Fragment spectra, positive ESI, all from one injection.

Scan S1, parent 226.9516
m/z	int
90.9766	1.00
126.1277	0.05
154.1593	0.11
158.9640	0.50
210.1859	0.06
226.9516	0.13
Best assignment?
Likely inorganic or metal-containing ion. RT = 22.1 min CE 21.

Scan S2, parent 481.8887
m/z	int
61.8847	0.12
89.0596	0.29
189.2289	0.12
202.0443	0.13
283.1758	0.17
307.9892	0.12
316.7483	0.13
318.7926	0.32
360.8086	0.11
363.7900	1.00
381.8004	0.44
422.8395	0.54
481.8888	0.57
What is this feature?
Likely inorganic or metal-containing ion. The spectrum may be mixed. RT = 22.1 min CE 21.

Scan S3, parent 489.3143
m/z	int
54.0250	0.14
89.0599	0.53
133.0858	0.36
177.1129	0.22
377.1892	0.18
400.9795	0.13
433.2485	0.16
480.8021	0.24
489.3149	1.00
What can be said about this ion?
No confident formula. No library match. RT = 22.2 min CE 21.

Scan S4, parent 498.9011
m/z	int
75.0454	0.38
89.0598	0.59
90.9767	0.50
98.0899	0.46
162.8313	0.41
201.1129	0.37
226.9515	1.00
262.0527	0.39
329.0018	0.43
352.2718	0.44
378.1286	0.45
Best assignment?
Likely inorganic or metal-containing ion. This scan alone may not settle the call. RT = 22.2 min CE 21.

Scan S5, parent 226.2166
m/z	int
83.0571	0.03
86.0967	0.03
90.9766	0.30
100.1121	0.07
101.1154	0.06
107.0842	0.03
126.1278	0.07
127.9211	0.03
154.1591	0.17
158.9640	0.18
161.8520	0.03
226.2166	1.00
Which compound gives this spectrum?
Ion formula C14H28NO+; adduct and structure open. This scan alone may not settle the call. RT = 22.2 min CE 21.

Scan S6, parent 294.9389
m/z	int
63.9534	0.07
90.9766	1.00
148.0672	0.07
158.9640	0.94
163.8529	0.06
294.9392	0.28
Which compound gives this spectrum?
Likely inorganic or metal-containing ion. RT = 22.2 min CE 21.

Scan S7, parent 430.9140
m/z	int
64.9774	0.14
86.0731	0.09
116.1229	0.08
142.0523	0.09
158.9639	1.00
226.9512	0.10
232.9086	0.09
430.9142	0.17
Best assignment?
Likely inorganic or metal-containing ion. The spectrum may be mixed. RT = 22.2 min CE 21.

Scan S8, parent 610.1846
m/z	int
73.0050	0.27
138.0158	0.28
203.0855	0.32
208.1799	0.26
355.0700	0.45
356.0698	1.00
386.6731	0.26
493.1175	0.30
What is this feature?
Likely siloxane background ion. This scan alone may not settle the call. RT = 22.2 min CE 21.

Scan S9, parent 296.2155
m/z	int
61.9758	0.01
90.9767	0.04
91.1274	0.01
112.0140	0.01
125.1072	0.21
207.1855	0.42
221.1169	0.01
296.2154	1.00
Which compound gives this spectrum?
Formula candidates: C16H30N3S+ (62% of fragment height). Assuming C16H30N3S+: fragment formulas: 207.1855 C13H23N2+, 125.1072 C7H13N2+. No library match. RT = 22.2 min CE 21.

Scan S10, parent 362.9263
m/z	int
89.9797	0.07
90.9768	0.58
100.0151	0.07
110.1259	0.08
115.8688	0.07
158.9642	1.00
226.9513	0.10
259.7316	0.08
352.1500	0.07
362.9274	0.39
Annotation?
Probably not a sample metabolite as such: salt cluster ion, C5H5O10Na6+. RT = 22.2 min CE 21.

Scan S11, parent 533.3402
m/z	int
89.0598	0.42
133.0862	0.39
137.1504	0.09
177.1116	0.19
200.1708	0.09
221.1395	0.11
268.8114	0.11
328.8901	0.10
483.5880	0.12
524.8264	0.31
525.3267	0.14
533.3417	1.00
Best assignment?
No confident formula. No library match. RT = 22.2 min CE 21.

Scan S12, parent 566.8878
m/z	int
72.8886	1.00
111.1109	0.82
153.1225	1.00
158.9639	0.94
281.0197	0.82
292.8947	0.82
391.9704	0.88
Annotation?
Likely inorganic or metal-containing ion. This scan alone may not settle the call. RT = 22.2 min CE 21.

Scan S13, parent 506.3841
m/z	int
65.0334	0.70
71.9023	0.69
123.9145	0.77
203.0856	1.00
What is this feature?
Best ion formula, uncertain: C30H52NO5+. Much of the strong signal is not assigned to this ion. RT = 22.2 min CE 21.

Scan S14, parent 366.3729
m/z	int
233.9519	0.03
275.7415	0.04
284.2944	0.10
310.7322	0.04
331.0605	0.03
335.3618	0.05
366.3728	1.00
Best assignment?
Best ion formula, uncertain: C24H48NO+. RT = 22.2 min CE 21.

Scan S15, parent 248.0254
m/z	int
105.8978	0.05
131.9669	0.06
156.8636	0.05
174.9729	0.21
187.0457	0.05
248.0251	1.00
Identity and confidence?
Tentatively Thiamethoxam urea, CN1COCN(Cc2cnc(Cl)s2)C1=O (C8H10ClN3O2S, [M+H]+). Likely class: Azoles. RT = 22.2 min CE 21.
Structure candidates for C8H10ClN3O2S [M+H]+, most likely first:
- 0.68 Thiamethoxam urea, CN1COCN(Cc2cnc(Cl)s2)C1=O
- 0.32 none of these
Peak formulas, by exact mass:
- m/z 131.9669 C4H3ClNS+ loss of C4H8N2O2
- m/z 174.9729 C5H4ClN2OS+ loss of C3H7NO
- m/z 248.0251 C8H11ClN3O2S+ (precursor)

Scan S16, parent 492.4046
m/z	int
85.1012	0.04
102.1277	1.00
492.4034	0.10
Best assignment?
Best ion formula, uncertain: C30H54NO4+. RT = 22.2 min CE 21.
Peak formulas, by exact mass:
- m/z 102.1277 C6H16N+
- m/z 492.4034 C30H54NO4+ (precursor)

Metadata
Organism: Homo sapiens; human cytomegalovirus
MS platform: Thermo Orbitrap Exploris 240
Treatment: HCMV infection with vehicle (water)
Method: positive mode, reversed phase C18
Strain: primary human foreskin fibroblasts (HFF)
Material: cultured primary fibroblast cells
Time: 72 hours post infection
Sample: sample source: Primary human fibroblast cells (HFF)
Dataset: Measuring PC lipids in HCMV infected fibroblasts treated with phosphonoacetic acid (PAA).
